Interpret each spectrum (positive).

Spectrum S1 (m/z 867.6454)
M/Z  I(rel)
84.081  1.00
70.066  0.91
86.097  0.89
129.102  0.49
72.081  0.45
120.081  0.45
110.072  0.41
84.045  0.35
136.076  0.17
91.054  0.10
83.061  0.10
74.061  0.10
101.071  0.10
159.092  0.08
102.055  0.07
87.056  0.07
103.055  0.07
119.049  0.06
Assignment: Small ions: 159.092 C10H11N2+, 120.081 C8H10N+, 110.072 C5H8N3+, 103.055 C8H7+, 102.055 C4H8NO2+, 101.071 C4H9N2O+, 91.054 C7H7+, 87.056 C3H7N2O+, 86.097 C5H12N+, 84.081 C5H10N+, 84.045 C4H6NO+, 83.061 C4H7N2+, 74.061 C3H8NO+, 72.081 C4H10N+, 70.066 C4H8N+. Possible markers: 120.081 (phenylalanine immonium), 110.072 (histidine immonium), 84.081 (lysine or pipecolate immonium). Elutes at 363 s.

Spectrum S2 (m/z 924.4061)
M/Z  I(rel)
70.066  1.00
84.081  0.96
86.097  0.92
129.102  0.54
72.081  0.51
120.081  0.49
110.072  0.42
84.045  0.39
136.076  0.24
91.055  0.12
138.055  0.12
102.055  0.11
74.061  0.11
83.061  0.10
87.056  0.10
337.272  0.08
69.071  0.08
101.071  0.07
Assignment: Small ions: 120.081 C8H10N+, 110.072 C5H8N3+, 102.055 C4H8NO2+, 101.071 C4H9N2O+, 91.055 C7H7+, 87.056 C3H7N2O+, 86.097 C5H12N+, 84.081 C5H10N+, 84.045 C4H6NO+, 83.061 C4H7N2+, 74.061 C3H8NO+, 72.081 C4H10N+, 70.066 C4H8N+, 69.071 C5H9+. Possible markers: 120.081 (phenylalanine immonium), 110.072 (histidine immonium), 84.081 (lysine or pipecolate immonium). Elutes at 358 s.

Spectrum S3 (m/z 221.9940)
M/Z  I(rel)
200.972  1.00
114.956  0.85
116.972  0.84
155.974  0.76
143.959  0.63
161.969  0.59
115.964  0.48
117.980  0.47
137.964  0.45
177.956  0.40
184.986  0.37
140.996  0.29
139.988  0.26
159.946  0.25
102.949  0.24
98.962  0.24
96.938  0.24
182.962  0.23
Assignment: Likely inorganic or metal-containing ion. Confidence 0.65. Elutes at 343 s.

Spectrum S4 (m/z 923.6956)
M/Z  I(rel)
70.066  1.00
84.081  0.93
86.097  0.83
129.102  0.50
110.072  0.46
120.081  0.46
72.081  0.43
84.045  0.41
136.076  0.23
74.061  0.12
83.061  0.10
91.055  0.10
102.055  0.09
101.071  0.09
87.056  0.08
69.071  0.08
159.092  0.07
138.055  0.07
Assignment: Small ions: 159.092 C10H11N2+, 138.055 C7H8NO2+, 120.081 C8H10N+, 110.072 C5H8N3+, 102.055 C4H8NO2+, 101.071 C4H9N2O+, 91.055 C7H7+, 87.056 C3H7N2O+, 86.097 C5H12N+, 84.081 C5H10N+, 84.045 C4H6NO+, 83.061 C4H7N2+, 74.061 C3H8NO+, 72.081 C4H10N+, 70.066 C4H8N+, 69.071 C5H9+. Possible markers: 120.081 (phenylalanine immonium), 110.072 (histidine immonium), 86.097 (leucine or isoleucine immonium). Elutes at 365 s.

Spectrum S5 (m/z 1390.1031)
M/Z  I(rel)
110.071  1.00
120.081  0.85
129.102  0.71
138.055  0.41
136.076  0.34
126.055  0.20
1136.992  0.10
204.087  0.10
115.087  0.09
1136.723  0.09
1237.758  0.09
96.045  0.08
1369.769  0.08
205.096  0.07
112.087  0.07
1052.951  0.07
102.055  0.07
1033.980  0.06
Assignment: Small ions: 120.081 C8H10N+, 115.087 C5H11N2O+, 112.087 C5H10N3+, 110.071 C5H8N3+, 102.055 C4H8NO2+, 96.045 C5H6NO+. Possible markers: 120.081 (phenylalanine immonium), 110.071 (histidine immonium). Elutes at 369 s.

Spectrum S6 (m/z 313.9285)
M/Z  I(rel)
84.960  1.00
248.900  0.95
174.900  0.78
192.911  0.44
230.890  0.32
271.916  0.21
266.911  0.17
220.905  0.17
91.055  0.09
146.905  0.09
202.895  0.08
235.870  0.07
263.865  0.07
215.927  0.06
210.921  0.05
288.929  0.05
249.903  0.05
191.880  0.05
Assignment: Likely inorganic or metal-containing ion. Confidence 0.80. Elutes at 372 s.

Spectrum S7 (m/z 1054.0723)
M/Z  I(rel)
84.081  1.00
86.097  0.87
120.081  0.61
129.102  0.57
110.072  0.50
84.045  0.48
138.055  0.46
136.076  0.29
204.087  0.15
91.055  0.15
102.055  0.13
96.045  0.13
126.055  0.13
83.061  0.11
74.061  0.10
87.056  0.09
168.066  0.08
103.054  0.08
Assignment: Small ions: 168.066 C8H10NO3+, 126.055 C6H8NO2+, 120.081 C8H10N+, 110.072 C5H8N3+, 103.054 C8H7+, 102.055 C4H8NO2+, 96.045 C5H6NO+, 91.055 C7H7+, 87.056 C3H7N2O+, 86.097 C5H12N+, 84.081 C5H10N+, 84.045 C4H6NO+, 83.061 C4H7N2+, 74.061 C3H8NO+. Possible markers: 120.081 (phenylalanine immonium), 110.072 (histidine immonium), 84.081 (lysine or pipecolate immonium). Elutes at 354 s.

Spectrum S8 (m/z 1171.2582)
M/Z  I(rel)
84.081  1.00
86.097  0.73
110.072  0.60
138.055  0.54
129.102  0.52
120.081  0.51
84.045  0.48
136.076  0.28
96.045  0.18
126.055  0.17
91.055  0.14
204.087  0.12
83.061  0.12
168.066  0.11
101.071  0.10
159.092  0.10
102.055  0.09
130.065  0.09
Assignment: Small ions: 159.092 C10H11N2+, 130.065 C9H8N+, 120.081 C8H10N+, 110.072 C5H8N3+, 102.055 C4H8NO2+, 101.071 C4H9N2O+, 96.045 C5H6NO+, 91.055 C7H7+, 86.097 C5H12N+, 84.081 C5H10N+, 84.045 C4H6NO+, 83.061 C4H7N2+. Possible markers: 120.081 (phenylalanine immonium), 110.072 (histidine immonium), 84.081 (lysine or pipecolate immonium). Elutes at 358 s.

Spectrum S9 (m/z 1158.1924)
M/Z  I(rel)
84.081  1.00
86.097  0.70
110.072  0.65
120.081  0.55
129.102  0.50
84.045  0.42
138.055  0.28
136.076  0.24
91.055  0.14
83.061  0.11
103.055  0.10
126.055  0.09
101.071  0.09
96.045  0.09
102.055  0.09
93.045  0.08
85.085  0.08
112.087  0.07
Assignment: Small ions: 136.076 C8H10NO+, 120.081 C8H10N+, 112.087 C5H10N3+, 110.072 C5H8N3+, 103.055 C8H7+, 102.055 C4H8NO2+, 101.071 C4H9N2O+, 96.045 C5H6NO+, 93.045 C5H5N2+, 91.055 C7H7+, 86.097 C5H12N+, 84.081 C5H10N+, 84.045 C4H6NO+, 83.061 C4H7N2+. Possible markers: 136.076 (tyrosine immonium), 120.081 (phenylalanine immonium), 110.072 (histidine immonium). Elutes at 363 s.

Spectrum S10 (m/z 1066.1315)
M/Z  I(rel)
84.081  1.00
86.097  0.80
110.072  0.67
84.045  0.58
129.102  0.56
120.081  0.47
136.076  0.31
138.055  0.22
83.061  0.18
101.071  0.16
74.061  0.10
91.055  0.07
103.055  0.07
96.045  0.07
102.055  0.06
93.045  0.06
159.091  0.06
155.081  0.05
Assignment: Small ions: 159.091 C10H11N2+, 120.081 C8H10N+, 110.072 C5H8N3+, 103.055 C8H7+, 102.055 C4H8NO2+, 101.071 C4H9N2O+, 96.045 C5H6NO+, 93.045 C5H5N2+, 91.055 C7H7+, 86.097 C5H12N+, 84.081 C5H10N+, 84.045 C4H6NO+, 83.061 C4H7N2+, 74.061 C3H8NO+. Possible markers: 120.081 (phenylalanine immonium), 110.072 (histidine immonium), 86.097 (leucine or isoleucine immonium). Elutes at 371 s.

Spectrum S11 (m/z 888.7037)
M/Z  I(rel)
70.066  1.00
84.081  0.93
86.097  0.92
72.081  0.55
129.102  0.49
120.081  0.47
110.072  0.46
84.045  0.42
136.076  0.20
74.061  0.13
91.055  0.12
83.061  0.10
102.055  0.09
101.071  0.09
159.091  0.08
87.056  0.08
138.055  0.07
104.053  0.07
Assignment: Small ions: 159.091 C10H11N2+, 138.055 C7H8NO2+, 120.081 C8H10N+, 110.072 C5H8N3+, 102.055 C4H8NO2+, 101.071 C4H9N2O+, 91.055 C7H7+, 87.056 C3H7N2O+, 86.097 C5H12N+, 84.081 C5H10N+, 84.045 C4H6NO+, 83.061 C4H7N2+, 74.061 C3H8NO+, 72.081 C4H10N+, 70.066 C4H8N+. Possible markers: 120.081 (phenylalanine immonium), 110.072 (histidine immonium), 84.081 (lysine or pipecolate immonium). Elutes at 357 s.

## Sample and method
Source: Mus musculus
Mass spectrometer: Q Exactive
Extract: methanol-water (1:1)
Method: C8 column, positive mode, Q Exactive
Latitude and longitude as deposited: 35.19 N, 97.44 W
Material: heart slices
Project: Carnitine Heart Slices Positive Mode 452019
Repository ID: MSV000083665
